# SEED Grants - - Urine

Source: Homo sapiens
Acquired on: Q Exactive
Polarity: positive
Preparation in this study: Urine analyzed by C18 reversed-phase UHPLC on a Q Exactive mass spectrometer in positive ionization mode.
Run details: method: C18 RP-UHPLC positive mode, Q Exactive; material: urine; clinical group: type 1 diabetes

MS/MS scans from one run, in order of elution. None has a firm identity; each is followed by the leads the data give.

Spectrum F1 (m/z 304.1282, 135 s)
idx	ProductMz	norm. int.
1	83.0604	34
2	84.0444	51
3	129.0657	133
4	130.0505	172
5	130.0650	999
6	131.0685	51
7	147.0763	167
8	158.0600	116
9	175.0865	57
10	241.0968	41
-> Fragment formulas: 147.0763 C5H11N2O3+, 130.0650 C9H8N+, 130.0505 C5H8NO3+. [M+H]+ of C15H17N3O4, probably indol-3-ylacetylglutamine, NC(=O)CCC(NC(=O)Cc1c[nH]c2ccccc12)C(=O)O. Likely class: Carboxylic acids and derivatives.
Structure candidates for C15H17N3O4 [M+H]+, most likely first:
  indol-3-ylacetylglutamine, NC(=O)CCC(NC(=O)Cc1c[nH]c2ccccc12)C(=O)O 72%
  none of these 28%

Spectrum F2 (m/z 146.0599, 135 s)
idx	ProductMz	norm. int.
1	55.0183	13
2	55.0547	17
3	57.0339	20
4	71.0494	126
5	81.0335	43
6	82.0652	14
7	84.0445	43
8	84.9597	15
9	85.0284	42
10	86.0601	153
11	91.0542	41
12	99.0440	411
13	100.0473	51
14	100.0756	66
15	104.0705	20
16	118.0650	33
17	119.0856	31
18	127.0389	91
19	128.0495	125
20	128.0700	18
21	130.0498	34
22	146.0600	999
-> Mass differences fit H2O to 128.0495. Main product ions: 128.0495 C9H6N+, 118.0650 C8H8N+, 91.0542 C7H7+, 81.0335 C5H5O+. The ion is C9H8NO+.

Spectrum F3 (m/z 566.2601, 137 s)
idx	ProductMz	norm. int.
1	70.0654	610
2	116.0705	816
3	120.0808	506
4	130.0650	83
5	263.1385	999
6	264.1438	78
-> Peaks explained: 263.1385 C14H19N2O3+, 116.0705 C5H10NO2+. Tentative composition C29H36N5O7+.

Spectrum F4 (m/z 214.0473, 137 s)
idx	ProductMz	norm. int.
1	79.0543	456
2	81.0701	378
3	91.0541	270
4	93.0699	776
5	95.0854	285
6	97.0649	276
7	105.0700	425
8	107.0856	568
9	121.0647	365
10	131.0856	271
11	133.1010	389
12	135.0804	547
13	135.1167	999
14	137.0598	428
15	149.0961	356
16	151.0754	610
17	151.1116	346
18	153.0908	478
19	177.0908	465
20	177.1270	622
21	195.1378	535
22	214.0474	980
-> Tentative composition C10H9NNaO3+. Another ion of the same compound would help confirm this. Some main peaks are unassigned, so the spectrum may be mixed.

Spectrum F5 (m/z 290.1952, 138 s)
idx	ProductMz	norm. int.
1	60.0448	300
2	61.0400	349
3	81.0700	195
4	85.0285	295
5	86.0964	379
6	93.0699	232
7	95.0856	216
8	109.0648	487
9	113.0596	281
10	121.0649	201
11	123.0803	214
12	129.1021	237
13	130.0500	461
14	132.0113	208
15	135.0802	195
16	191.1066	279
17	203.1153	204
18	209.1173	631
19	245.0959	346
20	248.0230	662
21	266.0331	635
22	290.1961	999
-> Tentative composition C14H28NO5+. A better scan would help confirm this.

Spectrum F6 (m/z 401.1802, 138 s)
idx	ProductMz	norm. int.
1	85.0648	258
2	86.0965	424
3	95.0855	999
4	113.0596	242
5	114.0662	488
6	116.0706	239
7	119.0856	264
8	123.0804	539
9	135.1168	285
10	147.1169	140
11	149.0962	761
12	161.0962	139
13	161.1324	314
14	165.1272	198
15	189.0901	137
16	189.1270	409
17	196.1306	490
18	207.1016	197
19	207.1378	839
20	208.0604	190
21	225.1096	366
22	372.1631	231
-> Low-mass fragments fit 149.0962 C10H13O+, 95.0855 C7H11+, 86.0965 C5H12N+. Often a marker: 86.0965 (leucine or isoleucine immonium); isomers are possible.

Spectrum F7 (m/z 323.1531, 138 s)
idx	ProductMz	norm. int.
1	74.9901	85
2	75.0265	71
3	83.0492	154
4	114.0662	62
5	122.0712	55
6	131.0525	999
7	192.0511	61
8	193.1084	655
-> Low-mass fragments fit 122.0712 C6H8N3+, 83.0492 C5H7O+. Ranked ion formulas (unconfirmed): C15H23N4O2S+ 0.21.

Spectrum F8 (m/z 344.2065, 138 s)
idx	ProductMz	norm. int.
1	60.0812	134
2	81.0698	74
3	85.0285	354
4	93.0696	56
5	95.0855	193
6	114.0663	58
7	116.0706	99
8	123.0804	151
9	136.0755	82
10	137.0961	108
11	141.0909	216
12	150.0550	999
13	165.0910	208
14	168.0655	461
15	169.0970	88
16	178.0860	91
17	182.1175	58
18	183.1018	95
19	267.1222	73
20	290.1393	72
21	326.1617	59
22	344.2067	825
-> Tentatively the lipid CAR 10:2;O2 (C17H29NO6, [M+H]+).
